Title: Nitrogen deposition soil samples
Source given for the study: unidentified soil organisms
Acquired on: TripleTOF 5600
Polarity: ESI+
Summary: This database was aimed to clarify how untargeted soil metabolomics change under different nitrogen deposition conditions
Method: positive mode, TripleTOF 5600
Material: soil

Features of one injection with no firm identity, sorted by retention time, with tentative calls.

spec = Spectrum(title="S1", precursor_mz=696.5630, rt_seconds=578, peak_list={679.5411: (999, "C38H71N4O6+"), 245.1854: (347, "C12H25N2O3+"), 566.4561: 301, 435.3581: (249, "C26H47N2O3+"), 407.3661: (224, "C25H47N2O2+"), 696.5601: (207, "C38H74N5O6+ (precursor)"), 415.3534: (205, "C23H47N2O4+"), 86.0974: (200, "C5H12N+"), 386.3474: (179, "C20H44N5O2+"), 660.5638: 132, 651.5103: (113, "C36H67N4O6+"), 358.2709: (110, "C18H36N3O4+"), 661.5231: (101, "C38H69N4O5+"), 678.6146: 94, 678.5890: 89, 200.1640: (72, "C11H22NO2+"), 651.5386: (70, "C37H71N4O5+"), 678.5433: 62, 453.3586: (58, "C27H49O5+"), 199.1828: 56, 452.3856: (55, "C26H50N3O3+"), 548.4517: (44, "C31H58N5O3+")})
Result: Ion C38H74N5O6+, likely [M+NH4]+ of C38H70N4O6; structure open. (p = 0.84).
Structure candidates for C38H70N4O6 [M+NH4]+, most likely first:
  8% CCCCCCCCCCCC1CC(=O)NC(CC(C)C)C(=O)NC(CC(C)C)C(=O)NC(CC(C)C)C(=O)NC(CC(C)C)C(=O)O1 (in silico)
  4% CC(C)CCCCCCCCC1CC(=O)NC(CC(C)C)C(=O)NC(CC(C)C)C(=O)NC(CC(C)C)C(=O)NC(CC(C)C)C(=O)O1 (in silico)
  88% something else

spec = Spectrum(title="S2", precursor_mz=746.6768, rt_seconds=578, peak_list={665.5994: (999, "C44H77N2O2+"), 701.6160: (532, "C44H81N2O4+"), 384.3241: 319, 401.3514: (272, "C26H45N2O+"), 683.6049: (209, "C44H79N2O3+"), 746.6718: (104, "C46H88N3O4+ (precursor)"), 693.6201: 70, 729.6440: 49})
Result: Best ion formula, uncertain: C46H88N3O4+. This ion alone may not settle the call. (p = 0.69)

spec = Spectrum(title="S3", precursor_mz=419.3163, rt_seconds=579, peak_list={149.0233: (999, "C8H5O3+"), 71.0863: (439, "C5H11+"), 85.1028: 290, 57.0714: 226, 145.0657: (95, "C10H9O+"), 201.1110: (82, "C10H17O4+"), 43.0563: 66, 127.1509: 65, 161.1369: 54, 43.0616: 45, 105.0719: 43})
Result: [M+H]+ of C26H42O4; probably Diisononyl phthalate, CC(C)CCCCCCOC(=O)c1ccccc1C(=O)OCCCCCCC(C)C or a near isomer. Class: Benzene and substituted derivatives. A better scan would help confirm this. (p = 0.71).
Structure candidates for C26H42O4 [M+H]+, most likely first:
  71% Diisononyl phthalate, CC(C)CCCCCCOC(=O)c1ccccc1C(=O)OCCCCCCC(C)C
  7% Bis(3,5,5-trimethylhexyl) phthalate, CC(CCOC(=O)c1ccccc1C(=O)OCCC(C)CC(C)(C)C)CC(C)(C)C
  22% something else

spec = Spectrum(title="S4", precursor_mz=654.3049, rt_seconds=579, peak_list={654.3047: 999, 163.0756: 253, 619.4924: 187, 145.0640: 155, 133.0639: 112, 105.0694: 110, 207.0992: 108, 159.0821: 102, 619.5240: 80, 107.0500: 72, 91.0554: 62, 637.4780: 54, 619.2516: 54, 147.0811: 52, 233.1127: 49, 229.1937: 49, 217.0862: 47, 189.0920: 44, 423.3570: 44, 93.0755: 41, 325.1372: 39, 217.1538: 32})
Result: By mass alone: 107.0500 C7H7O+, 105.0694 C8H9+, 91.0554 C7H7+. Commonly read as 91.0554 (benzyl or tropylium), though other structures fit.

spec = Spectrum(title="S5", precursor_mz=718.6461, rt_seconds=580, peak_list={665.5969: (999, "C44H77N2O2+"), 701.6170: (435, "C44H81N2O4+"), 384.3257: (394, "C26H42NO+"), 401.3528: (340, "C26H45N2O+"), 683.6073: (203, "C44H79N2O3+"), 355.2997: (47, "C25H39O+")})
Result: Ion C44H84N3O4+, likely [M+NH4]+ of C44H80N2O4; structure open. (p = 0.72).
Structure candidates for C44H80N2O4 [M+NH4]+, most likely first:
  30% CCCCCCC(O)CCCCCCCCCCC(=O)NCc1cccc(CNC(=O)CCCCCCCCCCC(O)CCCCCC)c1
  8% CCCCCCC(O)CCCCCCCCCCC(=O)NCc1ccc(CNC(=O)CCCCCCCCCCC(O)CCCCCC)cc1
  62% something else

spec = Spectrum(title="S6", precursor_mz=746.6763, rt_seconds=580, peak_list={665.5959: (999, "C44H77N2O2+"), 384.3275: (529, "C26H42NO+"), 701.6140: 494, 401.3536: (436, "C26H45N2O+"), 693.6217: 215, 683.6038: 165, 729.6420: 102, 355.3008: (64, "C25H39O+"), 711.6200: 60})
Result: Best ion formula, uncertain: C46H88N3O4+. This ion alone may not settle the call. (p = 0.66)

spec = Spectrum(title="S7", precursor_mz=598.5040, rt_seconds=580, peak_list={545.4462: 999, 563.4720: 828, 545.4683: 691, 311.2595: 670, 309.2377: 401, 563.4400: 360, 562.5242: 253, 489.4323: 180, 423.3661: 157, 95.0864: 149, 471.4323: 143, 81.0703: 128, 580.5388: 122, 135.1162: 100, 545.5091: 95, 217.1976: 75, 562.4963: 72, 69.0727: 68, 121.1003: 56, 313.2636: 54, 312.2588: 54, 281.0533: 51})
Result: Best ion formula, uncertain: C35H68NO6+. A better scan would help confirm this.

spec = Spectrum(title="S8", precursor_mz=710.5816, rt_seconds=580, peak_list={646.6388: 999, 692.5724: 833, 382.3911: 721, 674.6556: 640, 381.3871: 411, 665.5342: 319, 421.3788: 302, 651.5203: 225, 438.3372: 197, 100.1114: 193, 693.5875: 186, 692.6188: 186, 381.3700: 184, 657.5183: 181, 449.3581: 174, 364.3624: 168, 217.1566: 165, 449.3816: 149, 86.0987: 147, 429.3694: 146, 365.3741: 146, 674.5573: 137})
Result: Losses from the precursor: H2O to 692.5724. By mass alone: 100.1114 C6H14N+.

spec = Spectrum(title="S9", precursor_mz=492.2385, rt_seconds=581, peak_list={492.2360: (999, "C29H34NO6+ (precursor)"), 163.0766: 720, 145.0660: (377, "C10H9O+"), 133.0649: (335, "C9H9O+"), 107.0490: (297, "C7H7O+"), 457.1962: 292, 105.0704: (287, "C8H9+"), 159.0808: (274, "C11H11O+"), 451.3476: 173, 121.0633: 138, 325.1469: (113, "C23H19NO+•"), 131.0479: 109, 177.0912: (103, "C11H13O2+"), 115.0559: 103, 189.0946: 91, 277.1412: 74, 307.1334: (71, "C20H19O3+"), 295.1356: 64, 451.3175: 63, 91.0561: 60, 261.0845: 60, 269.1190: (55, "C17H17O3+")})
Result: Ion C29H34NO6+, likely [M+NH4]+ of C29H30O6; structure open. A better scan would help confirm this. (p = 0.90).
Structure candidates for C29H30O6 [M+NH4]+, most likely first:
  10% CC(c1ccc(OCC2CO2)cc1)(c1ccc(OCC2CO2)cc1)c1ccc(OCC2CO2)cc1
  4% c1cc(OCC2CO2)ccc1Cc1ccc(OCC2CO2)c(Cc2ccc(OCC3CO3)cc2)c1
  86% something else

spec = Spectrum(title="S10", precursor_mz=552.2955, rt_seconds=582, peak_list={163.0755: (999, "C10H11O2+"), 552.3028: 463, 107.0503: (400, "C7H7O+"), 133.0643: (382, "C9H9O+"), 147.0803: (353, "C10H11O+"), 307.1349: (310, "C20H19O3+"), 145.0670: 245, 105.0731: 195, 193.0833: 180, 189.0902: (168, "C12H13O2+"), 121.0671: 165, 325.1479: 147, 177.0910: (145, "C11H13O2+"), 161.0950: 112, 135.0812: (111, "C9H11O+"), 75.0463: 106, 251.1155: 97, 159.0801: (94, "C11H11O+"), 295.1276: 94, 277.1330: 91, 269.1260: 89, 201.0928: 87})
Result: Best ion formula, uncertain: C32H42NO7+. (p = 0.80)

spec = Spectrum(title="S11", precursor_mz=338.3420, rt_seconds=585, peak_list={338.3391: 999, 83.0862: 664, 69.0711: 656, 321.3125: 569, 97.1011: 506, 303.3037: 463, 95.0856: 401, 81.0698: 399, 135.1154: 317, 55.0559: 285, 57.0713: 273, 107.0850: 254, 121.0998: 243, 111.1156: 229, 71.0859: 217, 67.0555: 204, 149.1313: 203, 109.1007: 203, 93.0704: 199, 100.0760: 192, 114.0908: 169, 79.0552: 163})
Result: Losses from the precursor: H2O + NH3 to 303.3037. By mass alone: 109.1007 C8H13+, 107.0850 C8H11+, 97.1011 C7H13+, 95.0856 C7H11+, 93.0704 C7H9+, 83.0862 C6H11+, 81.0698 C6H9+, 79.0552 C6H7+, 71.0859 C5H11+.

spec = Spectrum(title="S12", precursor_mz=395.3320, rt_seconds=586, peak_list={121.0650: (999, "C8H9O+"), 95.0860: (283, "C7H11+"), 145.1008: (212, "C11H13+"), 109.1011: (190, "C8H13+"), 81.0705: (190, "C6H9+"), 147.0801: (165, "C10H11O+"), 163.1453: 152, 97.1018: (151, "C7H13+"), 135.1156: 143, 149.1342: 134, 121.1015: (122, "C9H13+"), 173.0952: (118, "C12H13O+"), 229.1569: 117, 123.1163: (107, "C9H15+"), 159.1175: (105, "C12H15+"), 93.0710: (104, "C7H9+"), 133.1013: (102, "C10H13+"), 69.0723: 99, 135.0820: 97, 147.1163: (93, "C11H15+"), 177.1650: (91, "C13H21+"), 91.0552: (88, "C7H7+")})
Result: Ion C28H43O+, likely [M+H]+ of C28H42O; structure open. (p = 0.75).
Structure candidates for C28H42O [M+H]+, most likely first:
  18% 24-methylenecholesta-1,4-dien-3-one, C=C(CCC(C)C1CCC2C3CCC4=CC(=O)C=CC4(C)C3CCC12C)C(C)C
  82% something else

spec = Spectrum(title="S13", precursor_mz=338.3419, rt_seconds=589, peak_list={338.3406: (999, "C22H44NO+ (precursor)"), 83.0865: (605, "C6H11+"), 69.0715: 584, 321.3151: (559, "C22H41O+"), 97.1017: (517, "C7H13+"), 303.3045: (463, "C22H39+"), 81.0710: (374, "C6H9+"), 95.0862: (334, "C7H11+"), 135.1171: (305, "C10H15+"), 57.0724: 294, 121.1018: (279, "C9H13+"), 55.0568: 268, 93.0705: (262, "C7H9+"), 149.1322: (260, "C11H17+"), 71.0871: 219, 109.1013: (200, "C8H13+"), 111.1165: (197, "C8H15+"), 107.0856: (189, "C8H11+"), 100.0762: (188, "C5H10NO+"), 67.0560: 183, 114.0916: (158, "C6H12NO+"), 43.0580: 141})
Result: Ion C22H44NO+, likely [M+H]+ of C22H43NO; structure open. Class: Fatty Acyls. (p = 0.95)

spec = Spectrum(title="S14", precursor_mz=665.6524, rt_seconds=592, peak_list={647.6439: (999, "C42H83N2O2+"), 383.3958: 209, 401.3508: 205, 384.3225: 130, 381.3965: 107, 631.5170: 80, 100.1128: (78, "C6H14N+"), 381.3812: 54, 355.3035: 49})
Result: Ion C42H85N2O3+, likely [M+H]+ of C42H84N2O3; structure open. Class: Fatty Acyls. A better scan would help confirm this. (p = 0.80).
Structure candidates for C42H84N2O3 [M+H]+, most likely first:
  7% CCCCCCCCCCCCCCCCCC(=O)NCCCCCCNC(=O)CCCCCCCCCCC(O)CCCCCC (in silico)
  3% CCCCCCCCCCCCCCCCCC(=O)NCCCCCCNC(=O)CC(O)CCCCCCCCCCCCCCC (in silico)
  90% something else

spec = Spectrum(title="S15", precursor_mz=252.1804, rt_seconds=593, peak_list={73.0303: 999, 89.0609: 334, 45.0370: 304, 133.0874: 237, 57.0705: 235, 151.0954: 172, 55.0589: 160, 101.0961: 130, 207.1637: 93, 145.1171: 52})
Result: The ion is C11H26NO5+. This ion alone may not settle the call. Some main peaks are unassigned, so the spectrum may be mixed.

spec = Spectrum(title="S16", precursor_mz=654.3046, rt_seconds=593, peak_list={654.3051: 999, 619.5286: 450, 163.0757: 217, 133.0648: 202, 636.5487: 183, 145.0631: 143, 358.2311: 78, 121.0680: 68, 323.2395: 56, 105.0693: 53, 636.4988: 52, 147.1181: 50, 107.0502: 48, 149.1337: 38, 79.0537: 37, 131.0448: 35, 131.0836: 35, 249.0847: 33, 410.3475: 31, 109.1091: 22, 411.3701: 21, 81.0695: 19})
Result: Best ion formula, uncertain: C39H44NO8+.

spec = Spectrum(title="S17", precursor_mz=685.6213, rt_seconds=593, peak_list={667.6151: (999, "C44H79N2O2+"), 386.3416: (652, "C26H44NO+"), 685.6188: (246, "C44H81N2O3+ (precursor)"), 401.3565: 238, 384.3331: 219, 403.3649: 215, 668.5986: (69, "C44H78NO3+"), 105.0696: (61, "C8H9+"), 385.3232: (53, "C25H41N2O+"), 355.3009: (43, "C25H39O+")})
Result: Ion C44H81N2O3+, likely [M+H]+ of C44H80N2O3; structure open. (p = 0.88).
Structure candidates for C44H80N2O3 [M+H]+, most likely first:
  23% CCCCCCCCCCCCCCCCCC(=O)NCc1cccc(CNC(=O)CCCCCCCCCCC(O)CCCCCC)c1
  3% CCCCCCCCCCCCCCCCCC(=O)NCc1cccc(CNC(=O)CCCCCCCCCCCCCCCCCO)c1 (in silico)
  74% something else

spec = Spectrum(title="S18", precursor_mz=330.1704, rt_seconds=593, peak_list={133.0630: 999, 105.0692: (918, "C8H9+"), 107.0490: (662, "C7H7O+"), 163.0733: 538, 91.0544: (435, "C7H7+"), 121.0636: 340, 145.0642: (249, "C10H9O+"), 103.0550: (240, "C8H7+"), 131.0872: 228, 159.0782: 228, 115.0523: 226, 147.0813: (172, "C10H11O+"), 131.0501: (158, "C9H7O+"), 79.0545: (138, "C6H7+"), 207.1000: 124, 235.0722: 119, 143.0851: (103, "C11H11+"), 189.0902: (95, "C12H13O2+"), 77.0389: (79, "C6H5+"), 93.0712: 79, 171.0819: 79, 161.0615: 71})
Result: The ion is C19H24NO4+. Class: Benzene and substituted derivatives. (p = 1.00)

spec = Spectrum(title="S19", precursor_mz=701.6193, rt_seconds=594, peak_list={665.5961: (999, "C44H77N2O2+"), 384.3269: (498, "C26H42NO+"), 401.3532: (405, "C26H45N2O+"), 701.6164: (374, "C44H81N2O4+ (precursor)"), 683.6052: (256, "C44H79N2O3+"), 355.3004: (64, "C25H39O+"), 666.6050: 51})
Result: Tentatively CCCCCCC(O)CCCCCCCCCCC(=O)NCc1cccc(CNC(=O)CCCCCCCCCCC(O)CCCCCC)c1 or a related isomer (C44H80N2O4, [M+H]+). Class: Fatty Acyls. (p = 0.55).
Structure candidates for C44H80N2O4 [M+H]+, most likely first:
  55% CCCCCCC(O)CCCCCCCCCCC(=O)NCc1cccc(CNC(=O)CCCCCCCCCCC(O)CCCCCC)c1
  5% CCCCCCC(O)CCCCCCCCCCC(=O)NCc1ccc(CNC(=O)CCCCCCCCCCC(O)CCCCCC)cc1
  40% something else

spec = Spectrum(title="S20", precursor_mz=718.6463, rt_seconds=594, peak_list={665.5965: (999, "C44H77N2O2+"), 701.6184: (473, "C44H81N2O4+"), 384.3269: (428, "C26H42NO+"), 401.3523: (338, "C26H45N2O+"), 683.6089: (217, "C44H79N2O3+"), 666.6028: 51, 355.3011: (47, "C25H39O+")})
Result: Ion C44H84N3O4+, likely [M+NH4]+ of C44H80N2O4; structure open. (p = 0.72).
Structure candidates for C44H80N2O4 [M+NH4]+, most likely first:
  30% CCCCCCC(O)CCCCCCCCCCC(=O)NCc1cccc(CNC(=O)CCCCCCCCCCC(O)CCCCCC)c1
  8% CCCCCCC(O)CCCCCCCCCCC(=O)NCc1ccc(CNC(=O)CCCCCCCCCCC(O)CCCCCC)cc1
  62% something else

spec = Spectrum(title="S21", precursor_mz=252.1808, rt_seconds=594, peak_list={73.0296: (999, "C3H5O2+"), 45.0360: 404, 89.0603: (294, "C4H9O2+"), 145.1193: 218, 151.0941: 75, 101.0971: (41, "C6H13O+")})
Result: [M+NH4]+ of C11H22O5; best candidate, uncertain: 2-[2-(2-butoxyethoxy)ethoxy]ethyl formate, CCCCOCCOCCOCCOC=O. (p = 0.51).
Structure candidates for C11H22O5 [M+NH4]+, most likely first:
  51% 2-[2-(2-butoxyethoxy)ethoxy]ethyl formate, CCCCOCCOCCOCCOC=O
  49% something else

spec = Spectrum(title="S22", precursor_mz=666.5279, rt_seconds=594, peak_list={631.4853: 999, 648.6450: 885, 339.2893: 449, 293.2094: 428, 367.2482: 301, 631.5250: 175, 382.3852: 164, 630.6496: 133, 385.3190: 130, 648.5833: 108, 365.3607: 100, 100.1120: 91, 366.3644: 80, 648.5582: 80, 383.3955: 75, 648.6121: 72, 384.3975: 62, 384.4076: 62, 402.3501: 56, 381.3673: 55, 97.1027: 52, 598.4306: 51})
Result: The ion is C39H72NO7+.
